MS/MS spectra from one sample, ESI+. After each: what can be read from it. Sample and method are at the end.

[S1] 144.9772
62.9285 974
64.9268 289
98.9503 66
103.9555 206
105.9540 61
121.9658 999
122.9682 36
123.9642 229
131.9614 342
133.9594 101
Reads as inorganic or metal-containing ion. Elutes at 809 s.

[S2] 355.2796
55.0538 138 C4H7+
57.0695 195 C4H9+
67.0539 442 C5H7+
69.0694 410 C5H9+
79.0542 130 C6H7+
81.0697 999 C6H9+
83.0856 248 C6H11+
91.0538 137 C7H7+
93.0706 133 C7H9+
95.0855 732 C7H11+
97.0649 120 C6H9O+
97.1010 138 C7H13+
109.1009 470 C8H13+
119.0854 175 C9H11+
121.1003 157 C9H13+
123.1165 250 C9H15+
133.1021 316
135.1161 192 C10H15+
137.1336 179
147.1163 129 C11H15+
149.1320 131 C11H17+
161.1324 264 C12H17+
163.1487 154 C12H19+
175.1482 131 C13H19+
245.2266 331 C18H29+
246.2295 132
263.2372 443 C18H31O+
355.2823 153 precursor
Ion C21H39O4+, likely [M+H]+ of C21H38O4; structure open. This scan alone may not settle the call. Elutes at 597 s.

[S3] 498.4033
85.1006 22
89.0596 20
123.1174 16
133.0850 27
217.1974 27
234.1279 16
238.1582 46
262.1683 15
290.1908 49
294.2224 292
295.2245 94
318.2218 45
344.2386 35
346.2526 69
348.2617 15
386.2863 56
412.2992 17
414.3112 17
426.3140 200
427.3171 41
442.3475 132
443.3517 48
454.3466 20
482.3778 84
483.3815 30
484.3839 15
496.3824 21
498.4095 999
Formula candidates: C36H52N+, score 0.14. Fragments with one fitting formula: 123.1174 C9H15+, 89.0596 C4H9O2+, 85.1006 C6H13+. Elutes at 758 s.

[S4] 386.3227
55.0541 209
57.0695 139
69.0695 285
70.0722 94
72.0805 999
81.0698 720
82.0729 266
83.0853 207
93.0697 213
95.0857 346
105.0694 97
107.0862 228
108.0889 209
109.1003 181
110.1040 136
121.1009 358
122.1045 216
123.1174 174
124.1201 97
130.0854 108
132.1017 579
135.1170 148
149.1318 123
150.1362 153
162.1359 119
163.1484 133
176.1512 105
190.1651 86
Formula candidates: C22H44NO4+, score 0.74. Assuming C22H44NO4+: main product ions: 163.1484 C12H19+, 149.1318 C11H17+, 135.1170 C10H15+, 132.1017 C6H14NO2+, 130.0854 C6H12NO2+, 123.1174 C9H15+, 121.1009 C9H13+, 109.1003 C8H13+, 107.0862 C8H11+, 105.0694 C8H9+, 95.0857 C7H11+, 93.0697 C7H9+, 83.0853 C6H11+, 81.0698 C6H9+, 72.0805 C4H10N+, 69.0695 C5H9+, 57.0695 C4H9+, 55.0541 C4H7+. Elutes at 613 s.

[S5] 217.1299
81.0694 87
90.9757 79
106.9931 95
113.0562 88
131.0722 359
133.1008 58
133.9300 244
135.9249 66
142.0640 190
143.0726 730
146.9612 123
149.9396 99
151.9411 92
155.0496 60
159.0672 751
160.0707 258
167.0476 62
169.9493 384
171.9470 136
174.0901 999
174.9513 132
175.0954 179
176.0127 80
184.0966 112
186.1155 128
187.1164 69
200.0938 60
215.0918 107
Fragments with one fitting formula: 133.1008 C10H13+, 81.0694 C6H9+. Elutes at 341 s.

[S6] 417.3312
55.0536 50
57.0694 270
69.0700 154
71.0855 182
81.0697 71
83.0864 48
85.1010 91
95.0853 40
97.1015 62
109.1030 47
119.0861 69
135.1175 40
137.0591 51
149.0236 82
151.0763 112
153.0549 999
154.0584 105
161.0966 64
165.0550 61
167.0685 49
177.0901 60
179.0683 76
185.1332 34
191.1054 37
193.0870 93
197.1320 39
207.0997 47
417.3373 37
Formula candidates: C27H45O3+, score 0.34. Fragments with one fitting formula: 153.0549 C8H9O3+, 119.0861 C9H11+, 97.1015 C7H13+, 85.1010 C6H13+, 81.0697 C6H9+, 71.0855 C5H11+, 69.0700 C5H9+, 57.0694 C4H9+. Elutes at 704 s.

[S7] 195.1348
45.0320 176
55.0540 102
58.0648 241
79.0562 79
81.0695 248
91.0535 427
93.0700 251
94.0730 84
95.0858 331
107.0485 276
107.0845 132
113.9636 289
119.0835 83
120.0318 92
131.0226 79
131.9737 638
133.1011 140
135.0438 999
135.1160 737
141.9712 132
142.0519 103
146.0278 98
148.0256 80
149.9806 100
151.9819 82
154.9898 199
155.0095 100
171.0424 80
Precursor loses C2H4O2 to 135.1160. Fragments with one fitting formula: 58.0648 C3H8N+, 55.0540 C4H7+. Elutes at 405 s.

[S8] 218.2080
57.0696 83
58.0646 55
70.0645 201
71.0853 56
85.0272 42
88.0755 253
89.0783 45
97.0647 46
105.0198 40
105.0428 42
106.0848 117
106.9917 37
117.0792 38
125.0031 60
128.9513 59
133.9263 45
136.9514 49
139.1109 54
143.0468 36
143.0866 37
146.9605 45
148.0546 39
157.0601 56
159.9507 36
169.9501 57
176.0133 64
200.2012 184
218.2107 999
No annotation. Elutes at 358 s.

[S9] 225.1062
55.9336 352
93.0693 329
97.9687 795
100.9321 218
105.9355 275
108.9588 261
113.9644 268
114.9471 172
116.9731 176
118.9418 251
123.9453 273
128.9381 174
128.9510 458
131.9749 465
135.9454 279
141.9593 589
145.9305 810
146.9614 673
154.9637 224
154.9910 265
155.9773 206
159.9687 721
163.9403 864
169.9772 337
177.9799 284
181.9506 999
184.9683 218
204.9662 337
Fragments with one fitting formula: 93.0693 C7H9+. Elutes at 290 s.

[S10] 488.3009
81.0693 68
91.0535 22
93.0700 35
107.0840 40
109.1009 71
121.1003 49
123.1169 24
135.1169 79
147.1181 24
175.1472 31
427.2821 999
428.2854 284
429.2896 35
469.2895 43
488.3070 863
Fragments with one fitting formula: 135.1169 C10H15+, 109.1009 C8H13+, 81.0693 C6H9+. Elutes at 594 s.

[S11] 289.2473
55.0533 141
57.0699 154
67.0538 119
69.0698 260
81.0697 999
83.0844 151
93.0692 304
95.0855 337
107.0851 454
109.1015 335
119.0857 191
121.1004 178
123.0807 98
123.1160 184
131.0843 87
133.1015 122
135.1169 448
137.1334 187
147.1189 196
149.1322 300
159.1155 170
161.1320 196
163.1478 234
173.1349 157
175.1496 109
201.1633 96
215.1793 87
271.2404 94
Fragments with one fitting formula: 81.0697 C6H9+, 69.0698 C5H9+, 67.0538 C5H7+, 57.0699 C4H9+, 55.0533 C4H7+. Elutes at 529 s.

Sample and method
Species: Taonia atomaria
MS platform: LCMS q-Tof
Preparation in this study: Fronds dipped 5 s in methanol; UHPLC (Kinetex phenylhexyl) with Bruker QToF Impact II, positive ESI; XCMS processing.
Material: algal surface extract
Extract: methanol, 5 s dip
Title: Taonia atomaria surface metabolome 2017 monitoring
Tags: Seaweed, Taonia atomaria, Surface metabolome, Epibiosis, LCMS
MassIVE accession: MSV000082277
